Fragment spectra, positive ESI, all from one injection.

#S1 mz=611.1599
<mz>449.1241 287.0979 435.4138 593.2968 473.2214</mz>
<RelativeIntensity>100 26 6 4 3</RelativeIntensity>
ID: Best ion formula, uncertain: C27H31O16+. Confidence 0.82. Observed at 2179 s. Collision energy 35.
Peaks:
  449.1241: C25H21O8+
  287.0979: C9H19O10+

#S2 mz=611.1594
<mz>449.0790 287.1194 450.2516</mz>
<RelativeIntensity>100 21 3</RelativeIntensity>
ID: Best ion formula, uncertain: C27H31O16+. This scan alone may not settle the call. Some main peaks are unassigned, so the spectrum may be mixed. Observed at 2170 s. Collision energy 35.

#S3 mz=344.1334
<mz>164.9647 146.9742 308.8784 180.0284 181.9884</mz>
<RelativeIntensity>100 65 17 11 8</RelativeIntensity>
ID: Composition C15H22NO8+; not identified further. This scan alone may not settle the call. Some main peaks are unassigned, so the spectrum may be mixed. Observed at 2172 s. Collision energy 35.

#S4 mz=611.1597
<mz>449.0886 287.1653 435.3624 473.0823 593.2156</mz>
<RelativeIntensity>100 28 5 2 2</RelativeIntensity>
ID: Best ion formula, uncertain: C27H31O16+. Confidence 0.58. Observed at 2177 s. Collision energy 35.
Peaks:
  449.0886: C24H17O9+
  287.1653: C18H23O3+

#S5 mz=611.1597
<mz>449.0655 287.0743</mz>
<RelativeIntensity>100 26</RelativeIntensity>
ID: Best ion formula, uncertain: C27H31O16+. This scan alone may not settle the call. Some main peaks are unassigned, so the spectrum may be mixed. Observed at 2174 s. Collision energy 35.

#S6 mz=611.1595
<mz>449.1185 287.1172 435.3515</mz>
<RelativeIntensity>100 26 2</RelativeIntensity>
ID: Best ion formula, uncertain: C27H31O16+. This scan alone may not settle the call. Some main peaks are unassigned, so the spectrum may be mixed. Observed at 2176 s. Collision energy 35.

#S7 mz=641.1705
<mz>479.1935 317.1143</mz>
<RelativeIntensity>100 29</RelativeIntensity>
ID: Best ion formula, uncertain: C28H33O17+. This scan alone may not settle the call. Observed at 2183 s. Collision energy 35.

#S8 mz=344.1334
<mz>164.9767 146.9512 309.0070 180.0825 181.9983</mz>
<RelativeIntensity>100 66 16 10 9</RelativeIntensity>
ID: Composition C15H22NO8+; not identified further. This scan alone may not settle the call. Some main peaks are unassigned, so the spectrum may be mixed. Observed at 2173 s. Collision energy 35.

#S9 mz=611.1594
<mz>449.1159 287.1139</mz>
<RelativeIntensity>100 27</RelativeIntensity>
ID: Best ion formula, uncertain: C27H31O16+. This scan alone may not settle the call. Observed at 2171 s. Collision energy 35.

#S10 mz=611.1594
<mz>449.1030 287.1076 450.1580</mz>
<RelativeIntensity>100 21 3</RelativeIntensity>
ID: Composition C27H31O16+; not identified further. This scan alone may not settle the call. Some main peaks are unassigned, so the spectrum may be mixed. Observed at 2171 s. Collision energy 35.

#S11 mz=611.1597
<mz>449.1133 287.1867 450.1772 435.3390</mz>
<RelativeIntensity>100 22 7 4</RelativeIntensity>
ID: Best ion formula, uncertain: C27H31O16+. This scan alone may not settle the call. Observed at 2175 s. Collision energy 35.

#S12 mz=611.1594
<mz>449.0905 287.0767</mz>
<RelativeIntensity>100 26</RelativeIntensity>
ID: Best ion formula, uncertain: C27H31O16+. This scan alone may not settle the call. Observed at 2169 s. Collision energy 35.

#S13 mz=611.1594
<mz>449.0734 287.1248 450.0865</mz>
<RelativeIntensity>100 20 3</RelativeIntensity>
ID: Best ion formula, uncertain: C27H31O16+. This scan alone may not settle the call. Confidence 0.79. Observed at 2168 s. Collision energy 35.
Peaks:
  449.0734: C20H17O12+

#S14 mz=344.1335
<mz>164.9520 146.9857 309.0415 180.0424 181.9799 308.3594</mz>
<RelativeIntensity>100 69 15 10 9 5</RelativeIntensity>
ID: Composition C15H22NO8+; not identified further. This scan alone may not settle the call. Some main peaks are unassigned, so the spectrum may be mixed. Observed at 2170 s. Collision energy 35.

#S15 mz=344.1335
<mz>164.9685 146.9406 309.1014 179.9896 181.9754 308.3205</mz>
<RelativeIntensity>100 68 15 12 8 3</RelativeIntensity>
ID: Composition C15H22NO8+; not identified further. This scan alone may not settle the call. Some main peaks are unassigned, so the spectrum may be mixed. Observed at 2169 s. Collision energy 35.

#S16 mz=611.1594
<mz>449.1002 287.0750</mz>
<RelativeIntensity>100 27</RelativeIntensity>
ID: Composition C27H31O16+; not identified further. This scan alone may not settle the call. Some main peaks are unassigned, so the spectrum may be mixed. Observed at 2172 s. Collision energy 35.

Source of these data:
Listed for the study as a whole: Petroselinum crispum, blank sample
Instrument: LTQ-FT (Thermo Fisher Scientific)
Run details: treatment: cultivation shelf grown, 15N labeled; organism: Petroselinum crispum; tissue: shoot
Study: LC-MS analysis of parsley
Accession: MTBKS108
